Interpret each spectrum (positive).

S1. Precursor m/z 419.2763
133.0875:36 293.1353:138[C14H22NaO5+] 297.2701:42 315.2268:48[C19H32NaO2+] 419.2753:999[C23H40NaO5+ (precursor)]
Tentative composition C23H40NaO5+. Estimated probability 0.55. Elutes at 499 s.

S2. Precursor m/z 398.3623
309.2788:999[C20H37O2+ (loss of C4H11NO)] 310.2819:260 311.2842:37 398.3609:91[C24H48NO3+ (precursor)]
Tentatively CCCCCCCCC=CCCCCCCCC(=O)OCC[N+](C)(C)CCO or a related isomer (C24H48NO3, [M]+). Likely class: Fatty Acyls. Estimated probability 0.58. Elutes at 500 s.
Candidates for C24H48NO3 [M]+, with the chance of each: 0.58 CCCCCCCCC=CCCCCCCCC(=O)OCC[N+](C)(C)CCO; 0.42 something else

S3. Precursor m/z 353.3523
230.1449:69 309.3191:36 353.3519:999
Composition C22H45N2O+; not identified further. A better scan would help confirm this. Elutes at 504 s.

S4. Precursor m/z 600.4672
117.0924:88[C6H13O2+] 133.0867:999[C6H13O3+] 134.0909:149 161.1170:94[C8H17O3+] 169.1950:292[C12H25+] 177.1127:823[C8H17O4+] 178.1155:140 213.2230:251[C14H29O+] 221.1377:70[C10H21O5+] 257.2456:266[C16H33O2+] 301.2718:252[C18H37O3+] 327.2025:113[C14H31O8+] 353.2190:71 371.2258:70[C16H35O9+] 415.2556:136[C18H39O10+] 583.4386:345[C30H63O10+ (loss of NH3)] 584.4474:164 600.4691:194[C30H66NO10+ (precursor)]
Tentatively Polidocanol, CCCCCCCCCCCCOCCOCCOCCOCCOCCOCCOCCOCCOCCO or a related isomer (C30H62O10, [M+NH4]+). Likely class: Organooxygen compounds. Estimated probability 0.57. Elutes at 505 s.
Candidates for C30H62O10 [M+NH4]+, with the chance of each: 0.57 Polidocanol, CCCCCCCCCCCCOCCOCCOCCOCCOCCOCCOCCOCCOCCO; 0.43 something else

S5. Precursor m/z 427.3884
309.2773:64[C20H37O2+] 324.3253:999[C21H42NO+] 325.3293:259 326.3340:58 385.1770:51
Tentatively carboxymethyl-dimethyl-[3-(octadecanoylamino)propyl]azanium, CCCCCCCCCCCCCCCCCC(=O)NCCC[N+](C)(C)CC(=O)[O-] or a related isomer (C25H50N2O3, [M+H]+). Estimated probability 0.69. Elutes at 506 s.
Candidates for C25H50N2O3 [M+H]+, with the chance of each: 0.69 carboxymethyl-dimethyl-[3-(octadecanoylamino)propyl]azanium, CCCCCCCCCCCCCCCCCC(=O)NCCC[N+](C)(C)CC(=O)[O-]; 0.06 CC(C)CCCCCCCCCCCCCCC(=O)NCCC[N+](C)(C)CC(=O)[O-]; 0.25 something else

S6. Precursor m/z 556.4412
127.1473:61[C9H19+] 133.0869:999[C6H13O3+] 134.0896:75 135.1035:99 169.1940:308[C12H25+] 170.1979:108 177.1126:690[C8H17O4+] 213.2212:220[C14H29O+] 221.1392:130[C10H21O5+] 257.2465:247[C16H33O2+] 283.1768:83[C12H27O7+] 301.2742:138[C18H37O3+] 327.2025:135[C14H31O8+] 353.2164:60 371.2253:219[C16H35O9+] 372.2271:62 539.4122:250[C28H59O9+ (loss of NH3)] 540.4162:71
Tentatively Octaethylene glycol monododecyl ether, CCCCCCCCCCCCOCCOCCOCCOCCOCCOCCOCCOCCO or a related isomer (C28H58O9, [M+NH4]+). Likely class: Organooxygen compounds. Estimated probability 0.60. Elutes at 507 s.
Candidates for C28H58O9 [M+NH4]+, with the chance of each: 0.60 Octaethylene glycol monododecyl ether, CCCCCCCCCCCCOCCOCCOCCOCCOCCOCCOCCOCCO; 0.40 something else

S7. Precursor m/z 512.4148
117.0927:125[C6H13O2+] 131.0688:66[C6H11O3+] 133.0872:999[C6H13O3+] 134.0911:151 169.1948:298[C12H25+] 177.1135:581[C8H17O4+] 178.1190:83 195.1236:58[C8H19O5+] 213.2223:119[C14H29O+] 221.1403:84 239.1522:91 257.2468:200[C16H33O2+] 283.1769:148[C12H27O7+] 301.2727:118 327.1987:328[C14H31O8+] 451.3610:78[C24H51O7+ (loss of C2H7NO)] 495.3867:245[C26H55O8+ (loss of NH3)] 496.3864:64[C25H54NO8+ (loss of CH4)]
Tentatively Dodecylheptaglycol, CCCCCCCCCCCCOCCOCCOCCOCCOCCOCCOCCO or a related isomer (C26H54O8, [M+NH4]+). Likely class: Organooxygen compounds. Estimated probability 0.64. Elutes at 508 s.
Candidates for C26H54O8 [M+NH4]+, with the chance of each: 0.64 Dodecylheptaglycol, CCCCCCCCCCCCOCCOCCOCCOCCOCCOCCOCCO; 0.36 something else

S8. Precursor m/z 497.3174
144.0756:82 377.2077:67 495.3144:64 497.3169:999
Tentative composition C29H44NaO5+. The selected precursor is its M+2 isotope peak. Elutes at 520 s.

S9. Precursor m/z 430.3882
311.2943:999[C20H39O2+] 312.2971:222 430.3881:107[C25H52NO4+ (precursor)]
Tentatively bis(2-hydroxyethyl)-methyl-(2-octadecanoyloxyethyl)azanium, CCCCCCCCCCCCCCCCCC(=O)OCC[N+](C)(CCO)CCO or a related isomer (C25H52NO4, [M]+). Estimated probability 0.62. Elutes at 525 s.
Candidates, with the chance of each: 0.62 bis(2-hydroxyethyl)-methyl-(2-octadecanoyloxyethyl)azanium, CCCCCCCCCCCCCCCCCC(=O)OCC[N+](C)(CCO)CCO as [M]+; 0.04 2-(2-prop-2-enoxyethoxy)ethyl octadecanoate, C=CCOCCOCCOC(=O)CCCCCCCCCCCCCCCCC as [M+NH4]+; 0.03 2-[2-[2-(methylamino)ethoxy]ethoxy]ethyl octadecanoate, CCCCCCCCCCCCCCCCCC(=O)OCCOCCOCCNC as [M+H]+; 0.31 something else

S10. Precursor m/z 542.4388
125.0955:41[C8H13O+] 215.1281:999[C11H19O4+] 216.1339:116 283.2627:889[C18H35O2+] 284.2656:230 285.2659:44 542.4360:278[C31H60NO6+ (precursor)]
Tentative composition C31H60NO6+. Estimated probability 0.67. Elutes at 525 s.
Candidates for C31H60NO6 [M]+, with the chance of each: 0.15 CCCCCCCCCCCCCCCC(=O)OCC[N+](C)(C)CCOC(=O)CCCCCCCC(=O)O (in silico); 0.85 something else

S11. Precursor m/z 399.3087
311.2953:334[C20H39O2+ (loss of CH5NaO3)] 312.2971:75 399.3082:999[C21H44NaO5+ (precursor)]
Tentatively 2-[2-[2-(2-tridecan-7-yloxyethoxy)ethoxy]ethoxy]ethanol, CCCCCCC(CCCCCC)OCCOCCOCCOCCO or a related isomer (C21H44O5, [M+Na]+). Likely class: Organooxygen compounds. This ion alone may not settle the call. Estimated probability 0.52. Elutes at 543 s.

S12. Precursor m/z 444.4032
311.2943:999[C20H39O2+] 312.2979:346 313.2987:61 444.4007:146[C26H54NO4+ (precursor)]
Tentative composition C26H54NO4+. Estimated probability 0.68. Elutes at 557 s.
Candidates for C26H54NO4 [M]+, with the chance of each: 0.11 CCCCCCCCCCCCCCCCCC(=O)OCC[N+](C)(C)CCOCCO (in silico); 0.89 something else

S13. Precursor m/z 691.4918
133.0868:54[C6H13O3+] 177.1124:96[C8H17O4+] 691.4896:999[C35H72NaO11+ (precursor)]
Likely formula C35H72O11 ([M+Na]+, ion C35H72NaO11+). This ion alone may not settle the call. Estimated probability 0.77. Elutes at 583 s.

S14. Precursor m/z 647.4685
133.0857:53[C6H13O3+] 144.0743:36 177.1124:29[C8H17O4+] 221.1368:30[C10H21O5+] 647.4694:999[C33H68NaO10+ (precursor)]
Likely formula C33H68O10 ([M+Na]+, ion C33H68NaO10+). Likely class: Organooxygen compounds. This ion alone may not settle the call. Estimated probability 0.87. Elutes at 586 s.

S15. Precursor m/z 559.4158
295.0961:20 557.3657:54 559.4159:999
Tentative composition C29H60NaO8+. A better scan would help confirm this. Elutes at 591 s.

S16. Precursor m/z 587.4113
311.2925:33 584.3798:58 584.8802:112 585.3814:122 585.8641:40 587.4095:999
Composition C30H60NaO9+; not identified further. This ion alone may not settle the call. Elutes at 592 s.

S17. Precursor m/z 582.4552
133.0872:113[C6H13O3+] 177.1145:74 199.1344:63[C11H19O3+] 283.2628:999[C18H35O2+] 284.2650:211 285.2805:57[C18H37O2+] 311.2964:98[C20H39O2+] 377.2101:54
Likely CCCCCCCCCCCCCCCC(=O)OCCOCCOCCOCCOCCOCCOCCO or a close isomer (C30H60O9, [M+NH4]+). Likely class: Fatty Acyls. Estimated probability 0.73. Elutes at 592 s.
Candidates for C30H60O9 [M+NH4]+, with the chance of each: 0.73 CCCCCCCCCCCCCCCC(=O)OCCOCCOCCOCCOCCOCCOCCO; 0.27 something else

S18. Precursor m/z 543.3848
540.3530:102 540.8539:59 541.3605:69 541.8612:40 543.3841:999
Composition C28H56NaO8+; not identified further. This ion alone may not settle the call. Elutes at 596 s.

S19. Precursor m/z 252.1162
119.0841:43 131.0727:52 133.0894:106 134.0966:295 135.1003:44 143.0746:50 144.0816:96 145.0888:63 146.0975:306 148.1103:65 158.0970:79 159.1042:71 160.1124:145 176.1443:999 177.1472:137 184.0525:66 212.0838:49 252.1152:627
Formula candidates: C12H18N3OS+ 0.36; C14H19ClNO+ 0.09. Elutes at 852 s.

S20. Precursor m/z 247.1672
107.0602:79[C6H7N2+] 124.0882:999[C6H10N3+] 125.0916:86 148.0876:353[C8H10N3+ (loss of C4H9N3)] 165.1136:107[C8H13N4+ (loss of C4H6N2)] 189.1147:33
Tentative composition C12H19N6+. Estimated probability 0.74. Elutes at 853 s.

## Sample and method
Source given for the study: Homo sapiens
MS platform: maXis
Material: child mattress dust
Health: no asthma
Project: Mattress Dust
Repository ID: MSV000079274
